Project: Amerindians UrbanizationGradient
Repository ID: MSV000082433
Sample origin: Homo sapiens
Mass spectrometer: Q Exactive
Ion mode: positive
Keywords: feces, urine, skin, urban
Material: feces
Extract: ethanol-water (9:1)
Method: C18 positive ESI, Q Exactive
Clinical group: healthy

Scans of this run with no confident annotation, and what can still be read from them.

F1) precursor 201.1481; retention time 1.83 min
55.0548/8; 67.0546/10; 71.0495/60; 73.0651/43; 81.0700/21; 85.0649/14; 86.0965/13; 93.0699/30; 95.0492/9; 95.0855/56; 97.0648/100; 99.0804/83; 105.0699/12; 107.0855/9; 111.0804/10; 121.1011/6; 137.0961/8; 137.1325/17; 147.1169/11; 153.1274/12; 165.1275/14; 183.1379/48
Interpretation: Mass differences fit H2O to 183.1379, 2 H2O to 165.1275, 3 H2O to 147.1169, CH2O2 + H2O to 137.1325. Fragments with one fitting formula: 137.1325 C10H17+, 95.0855 C7H11+, 81.0700 C6H9+, 71.0495 C4H7O+, 67.0546 C5H7+, 55.0548 C4H7+.

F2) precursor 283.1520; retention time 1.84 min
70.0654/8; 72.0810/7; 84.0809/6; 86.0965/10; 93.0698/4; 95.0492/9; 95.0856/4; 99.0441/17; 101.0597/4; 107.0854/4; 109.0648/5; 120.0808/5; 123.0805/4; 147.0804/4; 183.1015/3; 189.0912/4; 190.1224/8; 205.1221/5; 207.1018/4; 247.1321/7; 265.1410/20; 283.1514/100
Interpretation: Mass differences fit H2O to 265.1410, 2 H2O to 247.1321. Fragments with one fitting formula: 120.0808 C8H10N+, 107.0854 C8H11+, 95.0856 C7H11+, 93.0698 C7H9+, 86.0965 C5H12N+, 84.0809 C5H10N+, 72.0810 C4H10N+, 70.0654 C4H8N+. Commonly read as 120.0808 (phenylalanine immonium), 86.0965 (leucine or isoleucine immonium), 84.0809 (lysine or pipecolate immonium), though other structures fit.

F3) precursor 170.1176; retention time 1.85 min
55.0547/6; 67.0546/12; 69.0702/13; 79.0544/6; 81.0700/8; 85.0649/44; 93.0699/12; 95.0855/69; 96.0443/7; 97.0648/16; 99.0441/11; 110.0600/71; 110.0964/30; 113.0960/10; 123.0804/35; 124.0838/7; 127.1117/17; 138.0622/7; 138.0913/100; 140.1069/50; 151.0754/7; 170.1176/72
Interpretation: Ion C9H16NO2+, likely [M+H]+ of C9H15NO2; structure open. (p = 0.82).
Peak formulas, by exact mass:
- 170.1176 precursor
- 140.1069 C8H14NO+ loss of CH2O
- 138.0913 C8H12NO+ loss of CH4O
- 127.1117 C8H15O+ loss of HNCO
- 123.0804 C8H11O+ loss of CH5NO
- 113.0960 C7H13O+ loss of C2H3NO
- 110.0964 C7H12N+ loss of C2H4O2
- 110.0600 C6H8NO+ loss of C3H8O
- 99.0441 C5H7O2+ loss of C4H9N
- 97.0648 C6H9O+ loss of C3H7NO
- 96.0443 C5H6NO+ loss of C4H10O
- 95.0855 C7H11+ loss of C2H5NO2
- 93.0699 C7H9+ loss of C2H7NO2
- 85.0649 C5H9O+ loss of C4H7NO
- 81.0700 C6H9+ loss of C3H7NO2
- 79.0544 C6H7+ loss of C3H9NO2
- 69.0702 C5H9+
- 67.0546 C5H7+
- 55.0547 C4H7+

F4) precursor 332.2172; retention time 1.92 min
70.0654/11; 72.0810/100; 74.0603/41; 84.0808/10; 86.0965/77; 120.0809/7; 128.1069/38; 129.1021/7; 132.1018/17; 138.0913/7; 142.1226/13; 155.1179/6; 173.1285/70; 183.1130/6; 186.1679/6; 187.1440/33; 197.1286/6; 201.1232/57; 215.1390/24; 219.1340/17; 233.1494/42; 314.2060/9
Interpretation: Ion C15H30N3O5+, likely [M+H]+ of C15H29N3O5; structure open. Likely class: Polypeptides. (p = 0.99).
Ranked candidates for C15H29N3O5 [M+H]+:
- Leu-Thr-Val, CC(C)CC(N)C(=O)NC(C(=O)NC(C(=O)O)C(C)C)C(C)O: 0.07
- Val-Thr-Leu, CC(C)CC(NC(=O)C(NC(=O)C(N)C(C)C)C(C)O)C(=O)O: 0.07
- other: 0.86
Peak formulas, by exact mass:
- 314.2060 C15H28N3O4+ loss of H2O
- 233.1494 C10H21N2O4+ loss of C5H9NO
- 219.1340 C9H19N2O4+
- 215.1390 C10H19N2O3+
- 201.1232 C9H17N2O3+
- 197.1286 C10H17N2O2+
- 187.1440 C9H19N2O2+
- 183.1130 C9H15N2O2+
- 173.1285 C8H17N2O2+
- 155.1179 C8H15N2O+
- 142.1226 C8H16NO+
- 138.0913 C8H12NO+
- 132.1018 C6H14NO2+
- 129.1021 C6H13N2O+
- 128.1069 C7H14NO+
- 120.0809 C8H10N+
- 86.0965 C5H12N+
- 84.0808 C5H10N+
- 74.0603 C3H8NO+
- 72.0810 C4H10N+
- 70.0654 C4H8N+

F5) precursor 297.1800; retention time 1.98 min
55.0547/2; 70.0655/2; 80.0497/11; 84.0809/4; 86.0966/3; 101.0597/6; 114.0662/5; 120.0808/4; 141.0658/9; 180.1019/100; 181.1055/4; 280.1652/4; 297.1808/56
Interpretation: Best ion formula, uncertain: C15H25N2O4+. The call may need more than this one scan. (p = 0.65).
Peak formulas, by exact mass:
- 297.1808 precursor
- 180.1019 C10H14NO2+
- 141.0658 C6H9N2O2+
- 101.0597 C5H9O2+
- 80.0497 C5H6N+

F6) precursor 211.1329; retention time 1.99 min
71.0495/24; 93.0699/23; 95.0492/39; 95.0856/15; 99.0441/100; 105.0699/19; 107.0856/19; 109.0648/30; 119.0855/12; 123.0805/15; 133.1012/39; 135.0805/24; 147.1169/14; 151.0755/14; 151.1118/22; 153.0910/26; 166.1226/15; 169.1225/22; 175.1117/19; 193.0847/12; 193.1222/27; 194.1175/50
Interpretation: Ion C12H19O3+, likely [M+H]+ of C12H18O3; structure open. (p = 0.85).
Ranked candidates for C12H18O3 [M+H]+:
- Jasmonic acid, CCC=CCC1C(=O)CCC1CC(=O)O: 0.05
- 1-cyclohexylhexane-1,2,5-trione, CC(=O)CCC(=O)C(=O)C1CCCCC1: 0.04
- other: 0.91
Peak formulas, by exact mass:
- 193.1222 C12H17O2+ loss of H2O
- 175.1117 C12H15O+ loss of 2 H2O
- 169.1225 C10H17O2+ loss of C2H2O
- 153.0910 C9H13O2+ loss of C3H6O
- 151.1118 C10H15O+ loss of C2H4O2
- 151.0755 C9H11O2+ loss of C3H8O
- 147.1169 C11H15+ loss of CH2O2 + H2O
- 135.0805 C9H11O+ loss of C3H8O2
- 123.0805 C8H11O+ loss of C4H8O2
- 119.0855 C9H11+ loss of C3H8O3
- 109.0648 C7H9O+
- 107.0856 C8H11+
- 105.0699 C8H9+
- 99.0441 C5H7O2+
- 95.0856 C7H11+
- 95.0492 C6H7O+
- 93.0699 C7H9+
- 71.0495 C4H7O+

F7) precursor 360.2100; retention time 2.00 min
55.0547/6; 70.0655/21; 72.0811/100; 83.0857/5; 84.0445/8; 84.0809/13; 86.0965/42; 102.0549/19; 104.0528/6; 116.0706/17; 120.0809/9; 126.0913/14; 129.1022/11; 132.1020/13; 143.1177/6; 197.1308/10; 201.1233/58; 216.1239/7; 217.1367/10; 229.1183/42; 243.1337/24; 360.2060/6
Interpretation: Ion C16H30N3O6+, likely [M+H]+ of C16H29N3O6; structure open. (p = 0.96).
Ranked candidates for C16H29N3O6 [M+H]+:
- Val-Glu-Ile, CCC(C)C(NC(=O)C(CCC(=O)O)NC(=O)C(N)C(C)C)C(=O)O: 0.07
- Glu-Val-Ile, CCC(C)C(NC(=O)C(NC(=O)C(N)CCC(=O)O)C(C)C)C(=O)O: 0.03
- other: 0.90
Peak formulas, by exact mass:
- 243.1337 C11H19N2O4+
- 229.1183 C10H17N2O4+
- 216.1239 C10H18NO4+
- 201.1233 C9H17N2O3+
- 143.1177 C7H15N2O+
- 132.1020 C6H14NO2+
- 129.1022 C6H13N2O+
- 126.0913 C7H12NO+
- 120.0809 C8H10N+
- 116.0706 C5H10NO2+
- 102.0549 C4H8NO2+
- 86.0965 C5H12N+
- 84.0809 C5H10N+
- 84.0445 C4H6NO+
- 83.0857 C6H11+
- 72.0811 C4H10N+
- 70.0655 C4H8N+
- 55.0547 C4H7+

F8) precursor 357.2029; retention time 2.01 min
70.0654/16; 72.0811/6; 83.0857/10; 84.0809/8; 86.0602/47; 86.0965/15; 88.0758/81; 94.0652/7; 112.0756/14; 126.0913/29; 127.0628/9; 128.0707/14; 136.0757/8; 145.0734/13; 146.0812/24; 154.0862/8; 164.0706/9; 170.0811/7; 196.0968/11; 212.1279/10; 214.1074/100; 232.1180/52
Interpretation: Candidate ion formulas, none certain: C17H29N2O6+, score 0.13. Fragments with one fitting formula: 146.0812 C6H12NO3+, 94.0652 C6H8N+, 88.0758 C4H10NO+, 86.0965 C5H12N+, 86.0602 C4H8NO+, 84.0809 C5H10N+, 83.0857 C6H11+, 72.0811 C4H10N+, 70.0654 C4H8N+. Commonly read as 86.0965 (leucine or isoleucine immonium), 70.0654 (proline immonium), though other structures fit.

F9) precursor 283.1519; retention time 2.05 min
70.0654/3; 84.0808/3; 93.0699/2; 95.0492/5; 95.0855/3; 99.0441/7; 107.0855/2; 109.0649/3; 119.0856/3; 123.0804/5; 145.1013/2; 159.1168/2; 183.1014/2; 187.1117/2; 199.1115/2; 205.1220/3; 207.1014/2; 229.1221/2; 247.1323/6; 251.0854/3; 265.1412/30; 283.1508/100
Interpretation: Mass differences fit H2O to 265.1412, 2 H2O to 247.1323. Fragments with one fitting formula: 159.1168 C12H15+, 145.1013 C11H13+, 119.0856 C9H11+, 107.0855 C8H11+, 95.0855 C7H11+, 93.0699 C7H9+, 84.0808 C5H10N+, 70.0654 C4H8N+.

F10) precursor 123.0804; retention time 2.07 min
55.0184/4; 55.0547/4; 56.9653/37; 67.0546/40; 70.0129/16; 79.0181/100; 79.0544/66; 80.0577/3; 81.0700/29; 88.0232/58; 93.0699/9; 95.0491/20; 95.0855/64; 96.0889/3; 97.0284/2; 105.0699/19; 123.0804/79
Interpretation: Ion C8H11O+, likely [M+H]+ of C8H10O; structure open. (p = 0.86).
Peak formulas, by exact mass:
- 123.0804 precursor
- 105.0699 C8H9+ loss of H2O
- 95.0855 C7H11+ loss of CO
- 95.0491 C6H7O+ loss of C2H4
- 93.0699 C7H9+ loss of CH2O
- 81.0700 C6H9+ loss of C2H2O
- 79.0544 C6H7+ loss of C2H4O
- 79.0181 C5H3O+ loss of C3H8
- 67.0546 C5H7+ loss of C3H4O
- 55.0547 C4H7+ loss of C4H4O
- 55.0184 C3H3O+ loss of C5H8

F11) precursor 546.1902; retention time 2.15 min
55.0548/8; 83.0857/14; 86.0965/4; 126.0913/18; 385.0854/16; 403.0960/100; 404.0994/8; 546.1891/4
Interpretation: Fragments with one fitting formula: 83.0857 C6H11+, 55.0548 C4H7+.

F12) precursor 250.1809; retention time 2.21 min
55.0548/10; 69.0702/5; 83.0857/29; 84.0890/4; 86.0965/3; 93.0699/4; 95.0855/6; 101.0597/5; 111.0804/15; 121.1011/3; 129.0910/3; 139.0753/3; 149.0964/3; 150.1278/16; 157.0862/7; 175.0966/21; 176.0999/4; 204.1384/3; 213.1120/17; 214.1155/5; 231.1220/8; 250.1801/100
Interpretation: Best ion formula, uncertain: C15H24NO2+. (p = 0.55).
Peak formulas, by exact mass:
- 250.1801 precursor
- 204.1384 C13H18NO+ loss of C2H6O
- 150.1278 C10H16N+
- 149.0964 C10H13O+
- 139.0753 C8H11O2+
- 129.0910 C7H13O2+
- 111.0804 C7H11O+
- 101.0597 C5H9O2+
- 95.0855 C7H11+
- 93.0699 C7H9+
- 86.0965 C5H12N+
- 83.0857 C6H11+
- 69.0702 C5H9+
- 55.0548 C4H7+

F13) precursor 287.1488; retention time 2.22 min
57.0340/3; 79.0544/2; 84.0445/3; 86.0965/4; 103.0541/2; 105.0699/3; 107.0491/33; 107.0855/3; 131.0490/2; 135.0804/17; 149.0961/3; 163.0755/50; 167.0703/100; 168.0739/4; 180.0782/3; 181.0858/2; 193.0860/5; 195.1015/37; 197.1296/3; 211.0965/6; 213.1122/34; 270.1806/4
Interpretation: Ion C14H23O6+, likely [M+H]+ of C14H22O6; structure open. (p = 0.85).
Ranked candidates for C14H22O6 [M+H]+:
- COc1cc(CCCO)cc(OC)c1OC(CO)CO: 0.14
- other: 0.86
Peak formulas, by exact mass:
- 213.1122 C11H17O4+ loss of C3H6O2
- 211.0965 C11H15O4+ loss of C3H8O2
- 195.1015 C11H15O3+ loss of C3H8O3
- 193.0860 C11H13O3+ loss of C3H10O3
- 167.0703 C9H11O3+
- 135.0804 C9H11O+
- 107.0491 C7H7O+

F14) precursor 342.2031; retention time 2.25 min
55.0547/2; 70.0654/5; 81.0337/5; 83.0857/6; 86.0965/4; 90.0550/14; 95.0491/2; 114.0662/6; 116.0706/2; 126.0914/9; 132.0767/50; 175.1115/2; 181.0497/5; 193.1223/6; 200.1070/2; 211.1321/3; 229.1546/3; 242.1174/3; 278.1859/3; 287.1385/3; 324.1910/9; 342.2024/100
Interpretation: Ion C16H28N3O5+, likely [M+H]+ of C16H27N3O5; structure open. (p = 0.87).
Peak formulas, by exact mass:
- 342.2024 precursor
- 324.1910 C16H26N3O4+ loss of H2O
- 278.1859 C15H24N3O2+ loss of CH2O2 + H2O
- 242.1174 C15H16NO2+
- 229.1546 C11H21N2O3+
- 211.1321 C12H19O3+
- 200.1070 C13H14NO+
- 193.1223 C12H17O2+
- 181.0497 C9H9O4+
- 175.1115 C12H15O+
- 132.0767 C4H10N3O2+
- 126.0914 C7H12NO+
- 114.0662 C4H8N3O+
- 95.0491 C6H7O+
- 90.0550 C3H8NO2+
- 86.0965 C5H12N+
- 83.0857 C6H11+
- 81.0337 C5H5O+
- 70.0654 C4H8N+
- 55.0547 C4H7+

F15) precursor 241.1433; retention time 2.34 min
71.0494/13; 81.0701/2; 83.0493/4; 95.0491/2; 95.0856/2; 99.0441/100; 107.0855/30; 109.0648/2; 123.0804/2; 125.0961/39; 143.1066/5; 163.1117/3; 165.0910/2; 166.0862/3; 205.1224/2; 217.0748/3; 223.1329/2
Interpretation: Ion C13H21O4+, likely [M+H]+ of C13H20O4; structure open. (p = 0.84).
Ranked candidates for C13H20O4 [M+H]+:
- 6,6-dimethylundecane-2,5,7,10-tetrone, CC(=O)CCC(=O)C(C)(C)C(=O)CCC(C)=O (in silico): 0.13
- tridecane-2,5,9,12-tetrone, CC(=O)CCC(=O)CCCC(=O)CCC(C)=O: 0.08
- CC12CCC3(OO1)C(C)(C)CCC(=O)C3(C)O2: 0.03
- other: 0.76
Peak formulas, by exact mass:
- 143.1066 C8H15O2+ loss of C5H6O2
- 125.0961 C8H13O+
- 107.0855 C8H11+
- 99.0441 C5H7O2+
- 71.0494 C4H7O+

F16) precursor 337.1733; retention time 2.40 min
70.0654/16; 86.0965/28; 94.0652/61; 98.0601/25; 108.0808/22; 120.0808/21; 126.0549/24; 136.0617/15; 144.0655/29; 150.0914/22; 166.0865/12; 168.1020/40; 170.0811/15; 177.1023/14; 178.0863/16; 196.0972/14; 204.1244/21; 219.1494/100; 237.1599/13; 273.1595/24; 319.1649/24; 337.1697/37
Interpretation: Fragments with one fitting formula: 144.0655 C6H10NO3+, 120.0808 C8H10N+, 108.0808 C7H10N+, 94.0652 C6H8N+, 86.0965 C5H12N+, 70.0654 C4H8N+. Commonly read as 120.0808 (phenylalanine immonium), 86.0965 (leucine or isoleucine immonium), 70.0654 (proline immonium), though other structures fit.

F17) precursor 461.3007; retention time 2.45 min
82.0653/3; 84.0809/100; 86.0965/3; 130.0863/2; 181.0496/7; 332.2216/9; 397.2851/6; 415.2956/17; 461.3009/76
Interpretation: Best ion formula, uncertain: C26H41N2O5+. This scan alone may not settle the call. (p = 0.79).
Peak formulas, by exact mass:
- 461.3009 precursor
- 415.2956 C25H39N2O3+ loss of CH2O2
- 397.2851 C25H37N2O2+ loss of CH2O2 + H2O
- 332.2216 C20H30NO3+
- 181.0496 C9H9O4+
- 84.0809 C5H10N+

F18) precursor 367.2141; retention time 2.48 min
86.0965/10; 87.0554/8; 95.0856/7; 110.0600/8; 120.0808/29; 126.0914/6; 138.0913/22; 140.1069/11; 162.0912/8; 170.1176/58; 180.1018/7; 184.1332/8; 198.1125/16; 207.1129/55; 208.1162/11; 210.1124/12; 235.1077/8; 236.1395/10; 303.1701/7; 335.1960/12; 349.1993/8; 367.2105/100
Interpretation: Fragments with one fitting formula: 120.0808 C8H10N+, 95.0856 C7H11+, 87.0554 C3H7N2O+, 86.0965 C5H12N+. Commonly read as 120.0808 (phenylalanine immonium), 86.0965 (leucine or isoleucine immonium), though other structures fit.

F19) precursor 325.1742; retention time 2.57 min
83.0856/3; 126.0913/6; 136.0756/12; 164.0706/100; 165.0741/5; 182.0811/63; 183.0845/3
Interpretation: Candidate ion formulas, none certain: C16H25N2O5+, score 0.16.

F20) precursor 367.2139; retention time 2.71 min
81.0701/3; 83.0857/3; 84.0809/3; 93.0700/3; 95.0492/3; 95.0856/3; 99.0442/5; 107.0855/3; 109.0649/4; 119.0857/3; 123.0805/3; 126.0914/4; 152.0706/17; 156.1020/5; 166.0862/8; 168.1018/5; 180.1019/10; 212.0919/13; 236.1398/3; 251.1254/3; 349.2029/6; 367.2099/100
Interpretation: Mass differences fit H2O to 349.2029. Fragments with one fitting formula: 119.0857 C9H11+, 107.0855 C8H11+, 95.0856 C7H11+, 93.0700 C7H9+, 84.0809 C5H10N+, 83.0857 C6H11+, 81.0701 C6H9+. Commonly read as 84.0809 (lysine or pipecolate immonium), though other structures fit.

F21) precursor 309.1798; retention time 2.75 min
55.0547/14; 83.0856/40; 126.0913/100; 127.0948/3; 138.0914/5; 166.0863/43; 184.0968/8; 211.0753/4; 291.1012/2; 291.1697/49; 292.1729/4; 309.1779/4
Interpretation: Best ion formula, uncertain: C16H25N2O4+. This scan alone may not settle the call. (p = 0.66).
Peak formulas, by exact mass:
- 309.1779 precursor
- 291.1697 C16H23N2O3+ loss of H2O
- 184.0968 C9H14NO3+
- 166.0863 C9H12NO2+
- 138.0914 C8H12NO+
- 126.0913 C7H12NO+
- 83.0856 C6H11+
- 55.0547 C4H7+

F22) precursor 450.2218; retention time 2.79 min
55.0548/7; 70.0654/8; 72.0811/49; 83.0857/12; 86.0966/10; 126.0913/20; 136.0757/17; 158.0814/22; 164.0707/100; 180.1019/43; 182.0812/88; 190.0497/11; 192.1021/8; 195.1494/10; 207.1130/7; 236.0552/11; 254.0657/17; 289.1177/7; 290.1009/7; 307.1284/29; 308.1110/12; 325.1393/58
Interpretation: Best ion formula, uncertain: C22H32N3O7+. This scan alone may not settle the call. (p = 0.70).
Peak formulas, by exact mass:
- 325.1393 C15H21N2O6+
- 308.1110 C15H18NO6+
- 307.1284 C15H19N2O5+
- 290.1009 C15H16NO5+
- 289.1177 C15H17N2O4+
- 254.0657 C11H12NO6+
- 236.0552 C11H10NO5+
- 207.1130 C11H15N2O2+
- 195.1494 C11H19N2O+
- 192.1021 C11H14NO2+
- 190.0497 C10H8NO3+
- 182.0812 C9H12NO3+
- 180.1019 C10H14NO2+
- 164.0707 C9H10NO2+
- 158.0814 C7H12NO3+
- 136.0757 C8H10NO+
- 126.0913 C7H12NO+
- 86.0966 C5H12N+
- 83.0857 C6H11+
- 72.0811 C4H10N+
- 70.0654 C4H8N+
- 55.0548 C4H7+
